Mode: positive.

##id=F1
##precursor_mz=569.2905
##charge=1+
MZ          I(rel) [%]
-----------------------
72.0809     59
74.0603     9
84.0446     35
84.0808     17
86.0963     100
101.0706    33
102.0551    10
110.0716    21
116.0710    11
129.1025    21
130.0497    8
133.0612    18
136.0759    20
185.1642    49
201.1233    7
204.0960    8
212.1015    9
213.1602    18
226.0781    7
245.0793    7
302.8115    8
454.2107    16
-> Fragments with one fitting formula: 136.0759 C8H10NO+, 130.0497 C5H8NO3+, 129.1025 C6H13N2O+, 116.0710 C5H10NO2+, 110.0716 C5H8N3+, 102.0551 C4H8NO2+, 101.0706 C4H9N2O+, 86.0963 C5H12N+, 84.0808 C5H10N+, 84.0446 C4H6NO+, 74.0603 C3H8NO+, 72.0809 C4H10N+. Often a marker: 136.0759 (tyrosine immonium), 110.0716 (histidine immonium), 86.0963 (leucine or isoleucine immonium); isomers are possible. tR 7.8 min. Energy setting: 32.

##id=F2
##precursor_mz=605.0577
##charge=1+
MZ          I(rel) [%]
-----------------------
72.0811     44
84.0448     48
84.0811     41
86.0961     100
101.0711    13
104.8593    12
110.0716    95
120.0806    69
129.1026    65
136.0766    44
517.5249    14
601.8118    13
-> Fragments with one fitting formula: 129.1026 C6H13N2O+, 120.0806 C8H10N+, 110.0716 C5H8N3+, 101.0711 C4H9N2O+, 86.0961 C5H12N+, 84.0811 C5H10N+, 84.0448 C4H6NO+, 72.0811 C4H10N+. Often a marker: 120.0806 (phenylalanine immonium), 110.0716 (histidine immonium), 86.0961 (leucine or isoleucine immonium); isomers are possible. The spectrum may be mixed. tR 7.8 min. Energy setting: 32.

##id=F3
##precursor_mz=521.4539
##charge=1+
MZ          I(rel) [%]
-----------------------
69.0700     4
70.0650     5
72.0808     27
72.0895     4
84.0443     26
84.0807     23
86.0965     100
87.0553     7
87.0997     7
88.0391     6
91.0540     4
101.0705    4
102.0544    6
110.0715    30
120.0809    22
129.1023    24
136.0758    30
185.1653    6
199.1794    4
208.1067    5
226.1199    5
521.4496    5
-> Fragments with one fitting formula: 136.0758 C8H10NO+, 129.1023 C6H13N2O+, 120.0809 C8H10N+, 110.0715 C5H8N3+, 88.0391 C3H6NO2+, 87.0553 C3H7N2O+, 86.0965 C5H12N+, 84.0807 C5H10N+, 84.0443 C4H6NO+, 72.0808 C4H10N+. Often a marker: 136.0758 (tyrosine immonium), 120.0809 (phenylalanine immonium), 110.0715 (histidine immonium); isomers are possible. The spectrum may be mixed. tR 7.8 min. Energy setting: 32.

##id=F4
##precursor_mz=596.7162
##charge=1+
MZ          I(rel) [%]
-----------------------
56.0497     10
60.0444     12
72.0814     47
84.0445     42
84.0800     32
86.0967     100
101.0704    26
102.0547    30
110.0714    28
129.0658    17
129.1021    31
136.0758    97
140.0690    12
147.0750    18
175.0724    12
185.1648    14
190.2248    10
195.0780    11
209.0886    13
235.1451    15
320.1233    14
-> Fragments with one fitting formula: 136.0758 C8H10NO+, 129.1021 C6H13N2O+, 129.0658 C5H9N2O2+, 110.0714 C5H8N3+, 102.0547 C4H8NO2+, 86.0967 C5H12N+, 84.0445 C4H6NO+, 72.0814 C4H10N+, 60.0444 C2H6NO+, 56.0497 C3H6N+. Often a marker: 136.0758 (tyrosine immonium), 110.0714 (histidine immonium), 86.0967 (leucine or isoleucine immonium); isomers are possible. The spectrum may be mixed. tR 7.8 min. Energy setting: 32.

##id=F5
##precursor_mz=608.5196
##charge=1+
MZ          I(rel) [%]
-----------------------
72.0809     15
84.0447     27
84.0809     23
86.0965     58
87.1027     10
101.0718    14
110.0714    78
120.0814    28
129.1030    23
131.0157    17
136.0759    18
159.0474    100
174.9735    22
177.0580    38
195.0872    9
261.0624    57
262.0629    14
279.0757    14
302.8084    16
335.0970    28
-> Fragments with one fitting formula: 136.0759 C8H10NO+, 120.0814 C8H10N+, 110.0714 C5H8N3+, 86.0965 C5H12N+, 84.0809 C5H10N+, 84.0447 C4H6NO+, 72.0809 C4H10N+. Often a marker: 136.0759 (tyrosine immonium), 120.0814 (phenylalanine immonium), 110.0714 (histidine immonium); isomers are possible. The spectrum may be mixed. tR 7.8 min. Energy setting: 32.

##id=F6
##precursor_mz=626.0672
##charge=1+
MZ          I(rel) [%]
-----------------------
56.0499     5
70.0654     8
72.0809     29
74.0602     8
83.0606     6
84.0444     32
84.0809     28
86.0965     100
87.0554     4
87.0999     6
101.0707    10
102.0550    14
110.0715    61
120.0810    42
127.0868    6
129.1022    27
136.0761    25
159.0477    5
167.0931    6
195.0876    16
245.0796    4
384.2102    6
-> Fragments with one fitting formula: 167.0931 C7H11N4O+, 136.0761 C8H10NO+, 129.1022 C6H13N2O+, 127.0868 C6H11N2O+, 120.0810 C8H10N+, 110.0715 C5H8N3+, 102.0550 C4H8NO2+, 101.0707 C4H9N2O+, 86.0965 C5H12N+, 84.0809 C5H10N+, 84.0444 C4H6NO+, 83.0606 C4H7N2+, 74.0602 C3H8NO+, 72.0809 C4H10N+, 70.0654 C4H8N+, 56.0499 C3H6N+. Often a marker: 136.0761 (tyrosine immonium), 120.0810 (phenylalanine immonium), 110.0715 (histidine immonium); isomers are possible. The spectrum may be mixed. tR 7.8 min. Energy setting: 32.

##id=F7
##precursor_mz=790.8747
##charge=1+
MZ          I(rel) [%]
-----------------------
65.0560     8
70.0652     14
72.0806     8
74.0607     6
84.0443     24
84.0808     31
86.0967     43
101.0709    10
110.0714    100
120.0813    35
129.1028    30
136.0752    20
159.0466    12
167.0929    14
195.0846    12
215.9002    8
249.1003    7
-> Fragments with one fitting formula: 167.0929 C7H11N4O+, 129.1028 C6H13N2O+, 120.0813 C8H10N+, 110.0714 C5H8N3+, 101.0709 C4H9N2O+, 86.0967 C5H12N+, 84.0808 C5H10N+, 84.0443 C4H6NO+, 72.0806 C4H10N+, 70.0652 C4H8N+. Often a marker: 120.0813 (phenylalanine immonium), 110.0714 (histidine immonium), 86.0967 (leucine or isoleucine immonium); isomers are possible. The spectrum may be mixed. tR 7.8 min. Energy setting: 32.

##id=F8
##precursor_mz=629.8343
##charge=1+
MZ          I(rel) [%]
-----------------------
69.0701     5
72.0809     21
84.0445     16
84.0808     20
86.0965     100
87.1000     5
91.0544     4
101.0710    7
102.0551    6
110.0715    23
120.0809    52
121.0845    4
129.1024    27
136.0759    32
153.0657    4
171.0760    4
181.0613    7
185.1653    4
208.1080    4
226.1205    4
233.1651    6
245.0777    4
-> Fragments with one fitting formula: 136.0759 C8H10NO+, 129.1024 C6H13N2O+, 120.0809 C8H10N+, 110.0715 C5H8N3+, 102.0551 C4H8NO2+, 101.0710 C4H9N2O+, 86.0965 C5H12N+, 84.0808 C5H10N+, 84.0445 C4H6NO+, 72.0809 C4H10N+. Often a marker: 136.0759 (tyrosine immonium), 120.0809 (phenylalanine immonium), 110.0715 (histidine immonium); isomers are possible. The spectrum may be mixed. tR 7.8 min. Energy setting: 32.

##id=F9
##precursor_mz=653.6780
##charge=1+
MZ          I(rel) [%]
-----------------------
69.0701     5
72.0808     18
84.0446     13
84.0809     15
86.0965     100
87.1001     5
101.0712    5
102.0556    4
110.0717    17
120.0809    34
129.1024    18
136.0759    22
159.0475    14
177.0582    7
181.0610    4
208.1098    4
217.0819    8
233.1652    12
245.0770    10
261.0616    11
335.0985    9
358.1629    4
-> Fragments with one fitting formula: 136.0759 C8H10NO+, 129.1024 C6H13N2O+, 120.0809 C8H10N+, 110.0717 C5H8N3+, 101.0712 C4H9N2O+, 86.0965 C5H12N+, 84.0809 C5H10N+, 84.0446 C4H6NO+, 72.0808 C4H10N+. Often a marker: 136.0759 (tyrosine immonium), 120.0809 (phenylalanine immonium), 110.0717 (histidine immonium); isomers are possible. The spectrum may be mixed. tR 7.8 min. Energy setting: 32.

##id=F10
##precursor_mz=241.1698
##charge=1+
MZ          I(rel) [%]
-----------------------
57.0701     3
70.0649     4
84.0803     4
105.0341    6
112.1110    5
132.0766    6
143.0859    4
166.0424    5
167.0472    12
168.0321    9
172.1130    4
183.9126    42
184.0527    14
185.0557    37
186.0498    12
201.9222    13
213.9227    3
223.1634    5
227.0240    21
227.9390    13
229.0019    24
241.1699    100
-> Fragments with one fitting formula: 143.0859 C11H11+, 70.0649 C4H8N+, 57.0701 C4H9+. The spectrum may be mixed. tR 7.8 min. Energy setting: 32.

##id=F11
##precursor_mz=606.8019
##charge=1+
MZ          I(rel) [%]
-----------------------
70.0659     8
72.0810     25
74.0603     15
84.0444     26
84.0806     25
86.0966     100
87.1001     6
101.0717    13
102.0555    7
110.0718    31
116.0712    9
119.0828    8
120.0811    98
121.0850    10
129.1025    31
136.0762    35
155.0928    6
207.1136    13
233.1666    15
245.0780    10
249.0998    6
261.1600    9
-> Fragments with one fitting formula: 155.0928 C6H11N4O+, 136.0762 C8H10NO+, 129.1025 C6H13N2O+, 120.0811 C8H10N+, 116.0712 C5H10NO2+, 110.0718 C5H8N3+, 102.0555 C4H8NO2+, 86.0966 C5H12N+, 84.0806 C5H10N+, 84.0444 C4H6NO+, 74.0603 C3H8NO+, 72.0810 C4H10N+. Often a marker: 136.0762 (tyrosine immonium), 120.0811 (phenylalanine immonium), 110.0718 (histidine immonium); isomers are possible. The spectrum may be mixed. tR 7.8 min. Energy setting: 32.

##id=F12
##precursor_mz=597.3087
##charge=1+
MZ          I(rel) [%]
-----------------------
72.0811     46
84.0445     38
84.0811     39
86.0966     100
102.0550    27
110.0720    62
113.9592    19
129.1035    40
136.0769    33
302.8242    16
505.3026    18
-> Fragments with one fitting formula: 102.0550 C4H8NO2+, 86.0966 C5H12N+, 84.0811 C5H10N+, 84.0445 C4H6NO+, 72.0811 C4H10N+. Often a marker: 86.0966 (leucine or isoleucine immonium), 84.0811 (lysine or pipecolate immonium), 84.0445 (glutamate or glutamine fragment); isomers are possible. tR 7.8 min. Energy setting: 32.

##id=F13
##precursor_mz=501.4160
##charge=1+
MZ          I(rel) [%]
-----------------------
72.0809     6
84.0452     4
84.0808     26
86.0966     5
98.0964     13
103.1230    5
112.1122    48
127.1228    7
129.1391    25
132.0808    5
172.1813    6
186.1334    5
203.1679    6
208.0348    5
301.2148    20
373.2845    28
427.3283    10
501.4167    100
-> Candidate ion formulas, none certain: C30H53N4O2+ (79% of fragment height). The first would be C30H52N4O2 as [M+H]+. Under C30H53N4O2+: fragments: 373.2845 C23H37N2O2+, 172.1813 C9H22N3+, 132.0808 C9H10N+, 129.1391 C7H17N2+, 127.1228 C7H15N2+, 112.1122 C7H14N+, 103.1230 C5H15N2+, 98.0964 C6H12N+, 86.0966 C5H12N+, 84.0808 C5H10N+, 84.0452 C4H6NO+, 72.0809 C4H10N+. tR 7.8 min. Energy setting: 32.

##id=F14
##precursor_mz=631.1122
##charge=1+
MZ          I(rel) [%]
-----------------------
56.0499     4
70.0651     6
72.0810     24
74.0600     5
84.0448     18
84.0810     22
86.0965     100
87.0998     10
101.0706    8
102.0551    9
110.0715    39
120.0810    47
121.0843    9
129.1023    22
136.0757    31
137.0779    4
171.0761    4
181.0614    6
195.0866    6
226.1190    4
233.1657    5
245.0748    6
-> Fragments with one fitting formula: 136.0757 C8H10NO+, 129.1023 C6H13N2O+, 120.0810 C8H10N+, 110.0715 C5H8N3+, 102.0551 C4H8NO2+, 101.0706 C4H9N2O+, 86.0965 C5H12N+, 84.0810 C5H10N+, 84.0448 C4H6NO+, 72.0810 C4H10N+, 70.0651 C4H8N+. Often a marker: 136.0757 (tyrosine immonium), 120.0810 (phenylalanine immonium), 110.0715 (histidine immonium); isomers are possible. tR 7.8 min. Energy setting: 32.

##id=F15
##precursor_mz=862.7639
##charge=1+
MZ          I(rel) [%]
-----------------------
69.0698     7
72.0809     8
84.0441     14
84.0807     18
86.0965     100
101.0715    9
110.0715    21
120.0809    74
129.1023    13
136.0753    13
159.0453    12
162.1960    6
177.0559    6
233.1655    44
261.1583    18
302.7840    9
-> Fragments with one fitting formula: 129.1023 C6H13N2O+, 120.0809 C8H10N+, 110.0715 C5H8N3+, 101.0715 C4H9N2O+, 86.0965 C5H12N+, 84.0807 C5H10N+, 84.0441 C4H6NO+, 72.0809 C4H10N+, 69.0698 C5H9+. Often a marker: 120.0809 (phenylalanine immonium), 110.0715 (histidine immonium), 86.0965 (leucine or isoleucine immonium); isomers are possible. The spectrum may be mixed. tR 7.8 min. Energy setting: 32.

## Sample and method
Organism or sample type: Homo sapiens
Instrument: Thermo Q Exactive HF-X Orbitrap
Preparation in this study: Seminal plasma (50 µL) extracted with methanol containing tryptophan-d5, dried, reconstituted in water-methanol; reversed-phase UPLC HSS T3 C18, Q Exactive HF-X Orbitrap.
Clinical group: low semen quality
Material: seminal plasma
Birth outcome: Not-live birth
Run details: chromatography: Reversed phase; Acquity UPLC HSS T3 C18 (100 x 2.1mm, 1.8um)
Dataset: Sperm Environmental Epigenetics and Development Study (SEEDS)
